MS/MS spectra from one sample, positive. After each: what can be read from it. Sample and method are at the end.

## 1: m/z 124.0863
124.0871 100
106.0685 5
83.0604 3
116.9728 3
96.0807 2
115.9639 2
Best ion formula, uncertain: C6H10N3+. Retention time: 8.0 min.

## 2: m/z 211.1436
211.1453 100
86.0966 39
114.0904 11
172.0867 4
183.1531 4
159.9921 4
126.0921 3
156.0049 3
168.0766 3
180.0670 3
Tentatively Cyclo(proline-leucine), CC(C)CC1NC(=O)C2CCCN2C1=O or a related isomer (C11H18N2O2, [M+H]+). Retention time: 8.0 min.
Chance of each structure for C11H18N2O2 [M+H]+: Cyclo(proline-leucine), CC(C)CC1NC(=O)C2CCCN2C1=O 52%; CCC1C(=O)N2CCCC2C(=O)N1CC 5%; CC(C)C1C(=O)N2CCCC2C(=O)N1C 4%; none of these 39%
Assigned peaks: 211.1453: C11H19N2O2+ precursor; 126.0921: C7H12NO+ loss of C4H7NO; 114.0904: C6H12NO+ loss of C5H7NO; 86.0966: C5H12N+

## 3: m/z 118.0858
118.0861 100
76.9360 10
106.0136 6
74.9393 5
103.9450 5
Best ion formula, uncertain: C5H12NO2+. Retention time: 8.1 min.

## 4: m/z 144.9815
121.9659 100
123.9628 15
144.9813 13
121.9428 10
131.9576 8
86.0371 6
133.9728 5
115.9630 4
Best ion formula, uncertain: C5H2N2NaS+. A better scan would help confirm this. Some main peaks are unassigned, so the spectrum may be mixed. Retention time: 8.3 min.

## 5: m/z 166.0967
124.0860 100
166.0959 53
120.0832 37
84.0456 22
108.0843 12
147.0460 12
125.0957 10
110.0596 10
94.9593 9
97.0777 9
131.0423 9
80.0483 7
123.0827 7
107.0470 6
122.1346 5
C8H12N3O+; most likely C8H11N3O as [M+H]+. No structure assigned. A better scan would help confirm this. Retention time: 8.3 min.
Chance of each structure for C8H11N3O [M+H]+: N-(2,5-dimethylpyrimidin-4-yl)acetamide, CC(=O)Nc1nc(C)ncc1C (in silico) 8%; CC(=O)Nc1cnc(C)nc1C (in silico) 4%; CC(=O)Nc1nc(C)cnc1C (in silico) 3%; none of these 85%
Assigned peaks: 166.0959: C8H12N3O+ precursor; 124.0860: C6H10N3+ loss of C2H2O; 110.0596: C6H8NO+ loss of C2H4N2; 84.0456: C4H6NO+ loss of C4H6N2; 80.0483: C5H6N+ loss of C3H6N2O

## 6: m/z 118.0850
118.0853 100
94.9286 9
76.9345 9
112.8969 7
Best ion formula, uncertain: C5H12NO2+. A better scan would help confirm this. Retention time: 8.7 min.

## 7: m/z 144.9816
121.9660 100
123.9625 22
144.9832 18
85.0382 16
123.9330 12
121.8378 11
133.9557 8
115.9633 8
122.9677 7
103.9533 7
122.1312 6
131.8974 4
Likely inorganic or metal-containing ion. A better scan would help confirm this. Retention time: 8.8 min.

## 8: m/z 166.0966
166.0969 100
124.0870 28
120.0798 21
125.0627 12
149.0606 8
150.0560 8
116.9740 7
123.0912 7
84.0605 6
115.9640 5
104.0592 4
Ion formula C8H12N3O+; adduct and structure open. A better scan would help confirm this. Retention time: 8.9 min.

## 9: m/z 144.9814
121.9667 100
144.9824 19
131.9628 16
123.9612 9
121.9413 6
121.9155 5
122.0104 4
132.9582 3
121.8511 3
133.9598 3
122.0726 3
Likely inorganic or metal-containing ion. Retention time: 9.4 min.

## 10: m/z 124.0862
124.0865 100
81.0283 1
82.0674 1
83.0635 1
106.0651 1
Best ion formula, uncertain: C6H10N3+. Retention time: 9.4 min.

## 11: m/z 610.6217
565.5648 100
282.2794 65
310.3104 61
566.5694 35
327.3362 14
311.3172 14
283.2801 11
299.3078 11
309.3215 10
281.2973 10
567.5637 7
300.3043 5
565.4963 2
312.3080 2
Best ion formula, uncertain: C38H80N3O2+. This ion alone may not settle the call. Retention time: 9.6 min.
Assigned peaks: 565.5648: C36H73N2O2+ loss of C2H7N; 327.3362: C20H43N2O+; 310.3104: C20H40NO+; 299.3078: C18H39N2O+; 282.2794: C18H36NO+; 281.2973: C18H37N2+

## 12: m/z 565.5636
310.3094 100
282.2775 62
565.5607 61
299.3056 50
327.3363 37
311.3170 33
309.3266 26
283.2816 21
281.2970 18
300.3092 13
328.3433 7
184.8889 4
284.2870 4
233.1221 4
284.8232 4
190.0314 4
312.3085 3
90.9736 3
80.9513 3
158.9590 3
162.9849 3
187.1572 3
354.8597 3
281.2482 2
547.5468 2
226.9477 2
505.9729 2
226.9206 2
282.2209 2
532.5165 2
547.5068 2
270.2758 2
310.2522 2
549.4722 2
Likely N-[2-(hexadecanoylamino)ethyl]octadecanamide, CCCCCCCCCCCCCCCCCC(=O)NCCNC(=O)CCCCCCCCCCCCCCC or a close isomer (C36H72N2O2, [M+H]+). Retention time: 9.6 min.
Chance of each structure for C36H72N2O2 [M+H]+: N-[2-(hexadecanoylamino)ethyl]octadecanamide, CCCCCCCCCCCCCCCCCC(=O)NCCNC(=O)CCCCCCCCCCCCCCC 71%; none of these 29%
Assigned peaks: 565.5607: C36H73N2O2+ precursor; 327.3363: C20H43N2O+; 310.3094: C20H40NO+; 309.3266: C20H41N2+; 299.3056: C18H39N2O+; 282.2775: C18H36NO+; 281.2970: C18H37N2+

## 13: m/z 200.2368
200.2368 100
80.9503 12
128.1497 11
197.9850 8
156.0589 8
Best ion formula, uncertain: C13H30N+. Retention time: 9.8 min.

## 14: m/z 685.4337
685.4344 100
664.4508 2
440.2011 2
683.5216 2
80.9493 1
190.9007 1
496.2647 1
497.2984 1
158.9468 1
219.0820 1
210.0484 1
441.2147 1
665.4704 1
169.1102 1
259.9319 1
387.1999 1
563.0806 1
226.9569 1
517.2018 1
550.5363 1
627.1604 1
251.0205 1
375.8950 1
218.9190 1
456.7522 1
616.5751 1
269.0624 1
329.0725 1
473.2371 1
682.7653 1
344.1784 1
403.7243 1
Best ion formula, uncertain: C42H63NaO4P+. This ion alone may not settle the call. Retention time: 9.9 min.

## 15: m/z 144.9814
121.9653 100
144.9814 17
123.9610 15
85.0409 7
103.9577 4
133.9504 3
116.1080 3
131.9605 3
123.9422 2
Likely inorganic or metal-containing ion. A better scan would help confirm this. Retention time: 9.9 min.

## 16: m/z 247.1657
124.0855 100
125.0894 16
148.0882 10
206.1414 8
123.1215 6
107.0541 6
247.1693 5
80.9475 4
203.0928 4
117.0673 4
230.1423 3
Ion formula C12H19N6+; adduct and structure open. A better scan would help confirm this. Retention time: 9.9 min.
Assigned peaks: 206.1414: C10H16N5+ loss of C2H3N; 148.0882: C8H10N3+ loss of C4H9N3; 124.0855: C6H10N3+

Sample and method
Organism listed for the study: Escherichia coli
MS platform: maXis 4G
Extract: solid-phase extraction, methanol eluate
Material: culture supernatant
Medium: tryptic soy broth
Title: AMG Bloom Attack
Accession: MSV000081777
